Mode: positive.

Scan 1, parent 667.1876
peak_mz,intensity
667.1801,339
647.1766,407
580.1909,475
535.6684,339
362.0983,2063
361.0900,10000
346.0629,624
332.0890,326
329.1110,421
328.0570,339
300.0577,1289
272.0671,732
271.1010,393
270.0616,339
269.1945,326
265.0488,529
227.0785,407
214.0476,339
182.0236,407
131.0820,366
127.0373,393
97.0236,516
[M+H]+ of C30H34O17; a weak lead is COc1cc(-c2cc(=O)c3c(O)c(OC)c(O)c(OC)c3o2)ccc1OC1OC(COC(=O)CC(C)(O)CC(=O)O)C(O)C(O)C1O or something close to it. RT 214 s.
Assigned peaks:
- m/z 265.0488 C16H9O4+
- m/z 361.0900 C18H17O8+
- m/z 667.1801 C30H35O17+ (precursor)
Candidates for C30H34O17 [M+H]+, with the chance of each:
- COc1cc(-c2cc(=O)c3c(O)c(OC)c(OC4OC(COC(=O)CC(C)(O)CC(=O)O)C(O)C(O)C4O)c(OC)c3o2)ccc1O: 13%
- COc1cc(-c2cc(=O)c3c(O)c(OC)c(O)c(OC)c3o2)ccc1OC1OC(COC(=O)CC(C)(O)CC(=O)O)C(O)C(O)C1O: 9%
- COc1cc(-c2cc(=O)c3c(O)c(OC)c(OC4OC(COC(=O)CC(C)(O)CC(=O)O)C(O)C(O)C4O)cc3o2)cc(OC)c1O (in silico): 7%
- none of these: 71%

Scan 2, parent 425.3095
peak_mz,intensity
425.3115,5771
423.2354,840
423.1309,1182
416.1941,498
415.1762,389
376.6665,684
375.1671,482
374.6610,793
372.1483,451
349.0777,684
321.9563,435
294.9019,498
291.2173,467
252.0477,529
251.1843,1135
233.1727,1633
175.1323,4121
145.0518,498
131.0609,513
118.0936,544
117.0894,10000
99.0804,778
Likely PPG (7), CC(O)COC(C)COC(C)COC(C)COC(C)COC(C)COC(C)CO (C21H44O8, [M+H]+). RT 255 s.
Assigned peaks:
- m/z 99.0804 C6H11O+
- m/z 117.0894 C6H13O2+
- m/z 175.1323 C9H19O3+
- m/z 233.1727 C12H25O4+
- m/z 251.1843 C12H27O5+
- m/z 291.2173 C15H31O5+
- m/z 425.3115 C21H45O8+ (precursor)
Candidates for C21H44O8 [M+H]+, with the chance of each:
- PPG (7), CC(O)COC(C)COC(C)COC(C)COC(C)COC(C)COC(C)CO: 82%
- CC(O)COCC(C)OCC(C)OCC(C)OCC(C)OCC(C)OCC(C)O: 6%
- none of these: 12%

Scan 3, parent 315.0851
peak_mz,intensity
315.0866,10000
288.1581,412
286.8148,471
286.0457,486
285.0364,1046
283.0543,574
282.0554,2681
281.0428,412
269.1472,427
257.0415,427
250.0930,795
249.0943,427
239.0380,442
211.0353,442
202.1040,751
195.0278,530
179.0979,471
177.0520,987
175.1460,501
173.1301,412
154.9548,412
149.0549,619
Best ion formula, uncertain: C17H15O6+. A better scan would help confirm this. RT 200 s.

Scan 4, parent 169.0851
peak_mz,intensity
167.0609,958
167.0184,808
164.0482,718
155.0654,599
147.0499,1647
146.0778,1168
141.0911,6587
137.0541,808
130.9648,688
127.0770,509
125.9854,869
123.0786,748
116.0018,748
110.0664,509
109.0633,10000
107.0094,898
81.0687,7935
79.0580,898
Composition C9H13O3+; not identified further. A better scan would help confirm this. RT 274 s.
Assigned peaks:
- m/z 81.0687 C6H9+ (loss of C3H4O3)
- m/z 109.0633 C7H9O+ (loss of C2H4O2)
- m/z 141.0911 C8H13O2+ (loss of CO)

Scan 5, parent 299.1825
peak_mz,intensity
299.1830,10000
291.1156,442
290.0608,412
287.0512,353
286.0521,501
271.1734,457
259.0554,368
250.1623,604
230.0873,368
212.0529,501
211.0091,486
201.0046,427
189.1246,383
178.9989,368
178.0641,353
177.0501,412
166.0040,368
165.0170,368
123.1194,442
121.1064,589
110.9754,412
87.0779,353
Best ion formula, uncertain: C16H27O5+. A better scan would help confirm this. RT 240 s.

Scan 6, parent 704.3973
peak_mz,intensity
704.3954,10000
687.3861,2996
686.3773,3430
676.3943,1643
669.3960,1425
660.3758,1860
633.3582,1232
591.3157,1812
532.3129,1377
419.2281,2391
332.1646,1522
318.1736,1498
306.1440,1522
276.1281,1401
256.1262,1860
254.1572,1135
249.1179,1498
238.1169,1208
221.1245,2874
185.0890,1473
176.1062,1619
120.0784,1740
C34H54N7O9+; most likely C34H53N7O9 as [M+H]+. No structure assigned. A better scan would help confirm this. RT 266 s.
Assigned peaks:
- m/z 176.1062 C11H14NO+
- m/z 221.1245 C7H17N4O4+
- m/z 238.1169 C11H16N3O3+
- m/z 249.1179 C8H17N4O5+
- m/z 276.1281 C9H18N5O5+
- m/z 633.3582 C31H49N6O8+ (loss of C3H5NO)
- m/z 704.3954 C34H54N7O9+ (precursor)

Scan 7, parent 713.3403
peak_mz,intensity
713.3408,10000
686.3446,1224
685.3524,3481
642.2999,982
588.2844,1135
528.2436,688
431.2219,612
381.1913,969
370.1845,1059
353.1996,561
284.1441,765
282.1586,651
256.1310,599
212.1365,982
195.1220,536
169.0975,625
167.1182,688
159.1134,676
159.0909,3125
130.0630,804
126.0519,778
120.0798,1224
C37H45N8O7+; most likely C37H44N8O7 as [M+H]+. No structure assigned. Likely class: Carboxylic acids and derivatives. A better scan would help confirm this. RT 233 s.
Assigned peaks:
- m/z 120.0798 C8H10N+
- m/z 159.0909 C10H11N2+
- m/z 159.1134 C7H15N2O2+
- m/z 167.1182 C9H15N2O+
- m/z 169.0975 C8H13N2O2+
- m/z 212.1365 C5H18N5O4+
- m/z 282.1586 C17H20N3O+
- m/z 642.2999 C34H40N7O6+ (loss of C3H5NO)
- m/z 713.3408 C37H45N8O7+ (precursor)
Candidates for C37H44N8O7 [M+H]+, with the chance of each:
- CC1NC(=O)CNC(=O)CNC(=O)C(Cc2ccccc2)NC(=O)C(Cc2c[nH]c3ccccc23)NC(=O)C2CCCN2C(=O)C2CCCN2C1=O (in silico): 19%
- none of these: 81%

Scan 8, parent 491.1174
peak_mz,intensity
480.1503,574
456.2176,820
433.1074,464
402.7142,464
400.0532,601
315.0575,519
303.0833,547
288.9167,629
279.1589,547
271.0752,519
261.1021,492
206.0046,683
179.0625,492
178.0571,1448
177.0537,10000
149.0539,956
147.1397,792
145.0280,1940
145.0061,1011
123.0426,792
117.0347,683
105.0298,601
Best ion formula, uncertain: C23H23O12+. RT 204 s.
Assigned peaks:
- m/z 123.0426 C7H7O2+
- m/z 145.0280 C9H5O2+
- m/z 177.0537 C10H9O3+
- m/z 303.0833 C16H15O6+
- m/z 315.0575 C9H15O12+

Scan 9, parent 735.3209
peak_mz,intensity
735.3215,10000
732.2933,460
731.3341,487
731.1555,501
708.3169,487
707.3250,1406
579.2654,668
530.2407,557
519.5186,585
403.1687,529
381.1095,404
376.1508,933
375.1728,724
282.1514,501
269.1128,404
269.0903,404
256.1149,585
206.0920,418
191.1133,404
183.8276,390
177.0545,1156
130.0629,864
Best ion formula, uncertain: C37H44N8NaO7+. Another ion of the same compound would help confirm this. RT 235 s.
Assigned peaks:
- m/z 130.0629 C7H9NNa+
- m/z 177.0545 C10H9O3+
- m/z 707.3250 C36H44N8NaO6+ (loss of CO)
- m/z 735.3215 C37H44N8NaO7+ (precursor)

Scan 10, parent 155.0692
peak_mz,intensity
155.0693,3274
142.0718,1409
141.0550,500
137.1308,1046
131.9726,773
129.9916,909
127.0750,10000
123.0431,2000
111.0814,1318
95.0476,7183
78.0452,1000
Best ion formula, uncertain: C8H11O3+. RT 276 s.
Assigned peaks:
- m/z 95.0476 C6H7O+ (loss of C2H4O2)
- m/z 111.0814 C7H11O+ (loss of CO2)
- m/z 123.0431 C7H7O2+ (loss of CH4O)
- m/z 127.0750 C7H11O2+ (loss of CO)
- m/z 141.0550 C7H9O3+ (loss of CH2)
- m/z 155.0693 C8H11O3+ (precursor)
Candidates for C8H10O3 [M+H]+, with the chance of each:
- methyl 5-oxocyclohexene-1-carboxylate, COC(=O)C1=CCCC(=O)C1: 12%
- none of these: 88%

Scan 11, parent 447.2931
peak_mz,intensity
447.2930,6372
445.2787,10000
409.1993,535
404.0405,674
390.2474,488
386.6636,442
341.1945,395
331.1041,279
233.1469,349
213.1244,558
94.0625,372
Best ion formula, uncertain: C21H44NaO8+. Another ion of the same compound would help confirm this. RT 259 s.

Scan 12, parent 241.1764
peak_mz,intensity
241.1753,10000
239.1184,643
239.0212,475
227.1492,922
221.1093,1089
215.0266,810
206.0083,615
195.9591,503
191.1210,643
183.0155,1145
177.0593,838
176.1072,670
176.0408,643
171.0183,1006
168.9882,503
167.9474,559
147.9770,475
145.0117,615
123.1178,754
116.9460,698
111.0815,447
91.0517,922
Composition C12H26NaO3+; not identified further. Another ion of the same compound would help confirm this. RT 221 s.

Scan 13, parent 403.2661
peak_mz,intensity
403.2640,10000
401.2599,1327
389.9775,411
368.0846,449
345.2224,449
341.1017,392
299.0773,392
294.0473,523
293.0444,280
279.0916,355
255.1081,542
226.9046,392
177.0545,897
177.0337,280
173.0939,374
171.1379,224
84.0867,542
Best ion formula, uncertain: C19H40NaO7+. Another ion of the same compound would help confirm this. RT 271 s.

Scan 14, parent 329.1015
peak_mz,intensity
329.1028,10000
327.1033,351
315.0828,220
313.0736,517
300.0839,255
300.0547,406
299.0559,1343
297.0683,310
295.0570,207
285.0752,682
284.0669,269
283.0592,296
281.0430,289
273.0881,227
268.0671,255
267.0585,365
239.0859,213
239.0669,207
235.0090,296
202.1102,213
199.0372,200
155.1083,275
C18H17O6+; most likely C18H16O6 as [M+H]+. No structure assigned. RT 243 s.

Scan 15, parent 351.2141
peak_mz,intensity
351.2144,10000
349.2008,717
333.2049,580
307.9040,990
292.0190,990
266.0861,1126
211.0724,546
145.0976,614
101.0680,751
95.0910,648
Best ion formula, uncertain: C20H31O5+. A better scan would help confirm this. RT 248 s.

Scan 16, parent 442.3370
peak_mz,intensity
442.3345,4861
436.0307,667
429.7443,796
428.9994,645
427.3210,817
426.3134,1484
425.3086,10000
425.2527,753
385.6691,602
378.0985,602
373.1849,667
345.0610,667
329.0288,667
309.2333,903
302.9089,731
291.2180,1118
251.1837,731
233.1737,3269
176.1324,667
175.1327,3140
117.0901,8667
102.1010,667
[M+NH4]+ of C21H44O8; a weak lead is PPG (7), CC(O)COC(C)COC(C)COC(C)COC(C)COC(C)COC(C)CO or something close to it. A better scan would help confirm this. RT 256 s.
Assigned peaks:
- m/z 117.0901 C6H13O2+
- m/z 175.1327 C9H19O3+
- m/z 233.1737 C12H25O4+
- m/z 251.1837 C12H27O5+
- m/z 425.3086 C21H45O8+ (loss of NH3)
- m/z 442.3345 C21H48NO8+ (precursor)
Candidates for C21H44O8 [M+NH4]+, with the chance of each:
- PPG (7), CC(O)COC(C)COC(C)COC(C)COC(C)COC(C)COC(C)CO: 31%
- none of these: 69%

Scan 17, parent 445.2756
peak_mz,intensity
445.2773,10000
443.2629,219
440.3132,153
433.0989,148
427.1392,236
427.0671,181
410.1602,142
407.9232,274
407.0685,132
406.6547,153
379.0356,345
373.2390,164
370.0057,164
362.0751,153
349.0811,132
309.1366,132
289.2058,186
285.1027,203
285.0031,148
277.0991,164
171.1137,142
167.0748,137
Best ion formula, uncertain: C21H42NaO8+. Another ion of the same compound would help confirm this. RT 265 s.

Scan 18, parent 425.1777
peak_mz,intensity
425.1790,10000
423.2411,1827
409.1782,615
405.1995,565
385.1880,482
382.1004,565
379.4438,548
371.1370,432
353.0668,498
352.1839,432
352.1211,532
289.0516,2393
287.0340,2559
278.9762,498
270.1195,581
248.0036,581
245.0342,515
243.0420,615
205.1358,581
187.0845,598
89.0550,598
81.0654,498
Best ion formula, uncertain: C19H30NaO9+. RT 247 s.

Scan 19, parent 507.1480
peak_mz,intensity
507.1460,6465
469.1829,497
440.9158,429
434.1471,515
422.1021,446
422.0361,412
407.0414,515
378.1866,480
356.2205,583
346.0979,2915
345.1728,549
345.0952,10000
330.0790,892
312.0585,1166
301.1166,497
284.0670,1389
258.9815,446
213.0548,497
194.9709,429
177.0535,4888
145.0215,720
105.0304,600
C24H27O12+; most likely C24H26O12 as [M+H]+. No structure assigned. RT 207 s.
Assigned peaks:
- m/z 177.0535 C10H9O3+
- m/z 213.0548 C13H9O3+
- m/z 345.0952 C18H17O7+
- m/z 507.1460 C24H27O12+ (precursor)

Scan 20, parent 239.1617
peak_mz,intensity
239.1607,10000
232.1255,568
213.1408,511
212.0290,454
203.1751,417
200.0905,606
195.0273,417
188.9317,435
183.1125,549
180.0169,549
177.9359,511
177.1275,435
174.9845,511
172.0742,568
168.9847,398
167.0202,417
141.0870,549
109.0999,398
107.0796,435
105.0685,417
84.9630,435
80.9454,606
Composition C12H24NaO3+; not identified further. Another ion of the same compound would help confirm this. RT 259 s.

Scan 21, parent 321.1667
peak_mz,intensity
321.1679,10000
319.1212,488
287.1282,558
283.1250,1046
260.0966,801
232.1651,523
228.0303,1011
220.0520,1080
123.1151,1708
Best ion formula, uncertain: C16H26NaO5+. Another ion of the same compound would help confirm this. RT 268 s.

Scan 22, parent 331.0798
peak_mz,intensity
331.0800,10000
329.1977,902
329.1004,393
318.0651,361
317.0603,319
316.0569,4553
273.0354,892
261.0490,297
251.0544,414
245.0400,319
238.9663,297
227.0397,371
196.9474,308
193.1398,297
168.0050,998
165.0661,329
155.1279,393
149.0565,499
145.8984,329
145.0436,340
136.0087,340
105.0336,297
Best ion formula, uncertain: C17H15O7+. RT 250 s.
Assigned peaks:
- m/z 105.0336 C7H5O+
- m/z 251.0544 C12H11O6+ (loss of C5H4O)
- m/z 331.0800 C17H15O7+ (precursor)

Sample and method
Source: Citrus sinensis
MS platform: maXis 4G
Preparation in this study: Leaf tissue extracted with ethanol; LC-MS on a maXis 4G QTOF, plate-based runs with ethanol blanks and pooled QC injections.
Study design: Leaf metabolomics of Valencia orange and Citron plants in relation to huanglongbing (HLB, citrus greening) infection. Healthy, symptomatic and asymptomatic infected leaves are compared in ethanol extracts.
Material: leaf
Strain: Valencia orange
Extract: ethanol
Dataset: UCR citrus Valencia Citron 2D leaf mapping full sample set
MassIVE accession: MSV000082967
